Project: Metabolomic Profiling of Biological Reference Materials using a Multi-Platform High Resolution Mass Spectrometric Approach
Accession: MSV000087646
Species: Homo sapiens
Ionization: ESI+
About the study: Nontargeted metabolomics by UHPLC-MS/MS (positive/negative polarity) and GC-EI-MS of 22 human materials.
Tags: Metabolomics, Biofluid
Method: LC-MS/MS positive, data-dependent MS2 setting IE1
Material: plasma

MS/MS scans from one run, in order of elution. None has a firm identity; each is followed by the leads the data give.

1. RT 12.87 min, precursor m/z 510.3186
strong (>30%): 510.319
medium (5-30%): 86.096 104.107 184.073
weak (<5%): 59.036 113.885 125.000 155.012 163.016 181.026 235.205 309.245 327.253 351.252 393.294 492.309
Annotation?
Tentatively the lipid LPC 16:1;O (C24H48NO8P, [M+H]+). (p = 0.93).
Assigned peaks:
  510.319 C24H49NO8P+ precursor
  492.309 C24H47NO7P+ loss of H2O
  351.252 C21H35O4+
  327.253 C19H35O4+
  235.205 C16H27O+
  184.073 C5H15NO4P+
  181.026 C5H10O5P+
  163.016 C5H8O4P+
  125.000 C2H6O4P+
  104.107 C5H14NO+
  86.096 C5H12N+

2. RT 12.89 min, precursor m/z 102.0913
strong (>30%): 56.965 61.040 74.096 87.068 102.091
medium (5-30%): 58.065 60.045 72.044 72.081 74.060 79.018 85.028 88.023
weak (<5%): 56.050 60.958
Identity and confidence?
Ion formula C5H12NO+; adduct and structure open. (p = 0.98).
Assigned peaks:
  102.091 C5H12NO+ precursor
  74.096 C4H12N+ loss of CO
  74.060 C3H8NO+ loss of C2H4
  72.081 C4H10N+ loss of CH2O
  72.044 C3H6NO+ loss of C2H6
  60.045 C2H6NO+ loss of C3H6
  58.065 C3H8N+ loss of C2H4O

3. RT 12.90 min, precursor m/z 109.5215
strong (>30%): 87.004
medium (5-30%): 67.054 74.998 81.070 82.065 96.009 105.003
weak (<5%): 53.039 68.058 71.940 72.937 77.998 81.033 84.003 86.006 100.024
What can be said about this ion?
No annotation.

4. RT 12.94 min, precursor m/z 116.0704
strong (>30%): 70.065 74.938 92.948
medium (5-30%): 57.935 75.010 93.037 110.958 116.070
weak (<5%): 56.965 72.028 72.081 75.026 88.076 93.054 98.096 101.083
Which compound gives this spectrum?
Ion formula C5H10NO2+; adduct and structure open. Some main peaks are unassigned, so the spectrum may be mixed.

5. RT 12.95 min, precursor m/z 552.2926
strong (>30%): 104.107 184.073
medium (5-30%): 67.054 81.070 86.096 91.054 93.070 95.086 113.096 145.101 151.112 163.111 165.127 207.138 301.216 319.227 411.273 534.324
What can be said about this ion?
Losses from the precursor: C2H8NO4P to 411.273. Low-mass fragments fit 165.127 C11H17O+, 151.112 C10H15O+, 145.101 C11H13+, 113.096 C7H13O+, 104.107 C5H14NO+, 95.086 C7H11+, 93.070 C7H9+, 91.054 C7H7+, 86.096 C5H12N+, 81.070 C6H9+, 67.054 C5H7+. Candidate ion formulas, none certain: C25H47NO10P+, score 0.33.

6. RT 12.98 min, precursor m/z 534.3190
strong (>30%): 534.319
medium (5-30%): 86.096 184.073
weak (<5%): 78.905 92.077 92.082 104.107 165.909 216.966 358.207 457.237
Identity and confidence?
Tentatively the lipid PC 18:2 (C26H48NO8P, [M+H]+). (p = 0.56).
Assigned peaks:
  534.319 C26H49NO8P+ precursor
  457.237 C23H38O7P+ loss of C3H11NO
  184.073 C5H15NO4P+
  104.107 C5H14NO+
  86.096 C5H12N+

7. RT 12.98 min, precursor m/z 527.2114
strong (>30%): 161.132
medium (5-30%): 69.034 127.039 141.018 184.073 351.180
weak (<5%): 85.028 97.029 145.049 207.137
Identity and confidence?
Tentative composition C25H35O12+. (p = 0.77).
Assigned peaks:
  351.180 C19H27O6+
  161.132 C12H17+
  141.018 C6H5O4+
  127.039 C6H7O3+
  85.028 C4H5O2+
  69.034 C4H5O+

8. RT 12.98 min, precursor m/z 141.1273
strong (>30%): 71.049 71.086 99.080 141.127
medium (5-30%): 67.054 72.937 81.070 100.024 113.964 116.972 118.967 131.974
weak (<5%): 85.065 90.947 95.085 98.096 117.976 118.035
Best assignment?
Ion formula C9H17O+; adduct and structure open. This scan alone may not settle the call. (p = 0.97).
Assigned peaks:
  141.127 C9H17O+ precursor
  99.080 C6H11O+ loss of C3H6
  95.085 C7H11+ loss of C2H6O
  85.065 C5H9O+ loss of C4H8
  81.070 C6H9+ loss of C3H8O
  71.086 C5H11+ loss of C4H6O
  71.049 C4H7O+ loss of C5H10
  67.054 C5H7+ loss of C4H10O
